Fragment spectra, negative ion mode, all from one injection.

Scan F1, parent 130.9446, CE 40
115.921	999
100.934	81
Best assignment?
Reads as inorganic or metal-containing ion. (p = 0.80). tR 12.0 min.

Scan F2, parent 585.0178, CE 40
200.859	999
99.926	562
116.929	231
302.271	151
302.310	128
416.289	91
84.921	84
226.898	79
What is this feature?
Reads as inorganic or metal-containing ion. (p = 0.80). tR 12.1 min.

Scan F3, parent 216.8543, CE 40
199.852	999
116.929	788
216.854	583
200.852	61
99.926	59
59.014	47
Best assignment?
Reads as inorganic or metal-containing ion. (p = 0.80). tR 12.0 min.

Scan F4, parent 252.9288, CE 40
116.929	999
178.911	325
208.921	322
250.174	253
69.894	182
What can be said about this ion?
Reads as inorganic or metal-containing ion. (p = 0.80) The spectrum may be mixed. tR 12.0 min.

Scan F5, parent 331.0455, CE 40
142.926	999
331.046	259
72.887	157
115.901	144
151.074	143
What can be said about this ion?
Reads as inorganic or metal-containing ion. (p = 0.65) The spectrum may be mixed. tR 12.0 min.

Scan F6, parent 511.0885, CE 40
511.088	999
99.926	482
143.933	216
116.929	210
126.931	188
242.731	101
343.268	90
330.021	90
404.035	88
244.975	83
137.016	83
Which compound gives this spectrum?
Reads as inorganic or metal-containing ion. (p = 0.80). tR 12.1 min.

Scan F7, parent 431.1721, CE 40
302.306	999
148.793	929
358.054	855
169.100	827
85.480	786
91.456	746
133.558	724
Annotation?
Ion formula probably C23H27O8-. Another ion of the same compound would help confirm this. Some main peaks are unassigned, so the spectrum may be mixed. tR 12.0 min.

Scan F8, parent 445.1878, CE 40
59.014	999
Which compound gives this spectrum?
Ion formula probably C24H29O8-. (p = 0.88). tR 12.0 min.

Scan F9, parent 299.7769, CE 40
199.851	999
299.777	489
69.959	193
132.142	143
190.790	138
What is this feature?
Reads as inorganic or metal-containing ion. (p = 0.65). tR 12.0 min.

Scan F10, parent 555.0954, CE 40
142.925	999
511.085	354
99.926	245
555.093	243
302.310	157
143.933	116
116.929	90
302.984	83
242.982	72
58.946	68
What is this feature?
Reads as inorganic or metal-containing ion. (p = 0.80). tR 12.1 min.

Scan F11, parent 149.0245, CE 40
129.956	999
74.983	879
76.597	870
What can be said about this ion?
Ion formula probably C8H5O3-. This scan alone may not settle the call. Some main peaks are unassigned, so the spectrum may be mixed. tR 12.1 min.

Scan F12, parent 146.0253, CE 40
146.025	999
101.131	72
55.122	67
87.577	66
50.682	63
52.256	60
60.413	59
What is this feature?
Ion formula C8H4NO2-; adduct and structure open. This scan alone may not settle the call. tR 12.0 min.

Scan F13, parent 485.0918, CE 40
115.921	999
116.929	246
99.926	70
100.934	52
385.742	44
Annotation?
Reads as inorganic or metal-containing ion. (p = 0.80). tR 12.1 min.

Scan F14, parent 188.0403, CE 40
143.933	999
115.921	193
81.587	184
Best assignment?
Reads as inorganic or metal-containing ion. This scan alone may not settle the call. (p = 0.78). tR 12.0 min.

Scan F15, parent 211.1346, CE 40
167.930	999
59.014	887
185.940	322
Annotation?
C12H19O3-; most likely C12H20O3 as [M-H]-. No structure assigned. Some main peaks are unassigned, so the spectrum may be mixed. tR 12.0 min.

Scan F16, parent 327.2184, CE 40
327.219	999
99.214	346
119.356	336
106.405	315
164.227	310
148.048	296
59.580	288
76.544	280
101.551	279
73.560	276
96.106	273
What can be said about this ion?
Ion formula probably C18H31O5-. Another ion of the same compound would help confirm this. Some main peaks are unassigned, so the spectrum may be mixed. tR 12.0 min.

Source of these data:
Source: Mus musculus
Instrument: Thermo Q Exactive HF hybrid Orbitrap
Sample: genotype: FMR1 knockout; material: anterior cingulate cortex; treatment: KO
Data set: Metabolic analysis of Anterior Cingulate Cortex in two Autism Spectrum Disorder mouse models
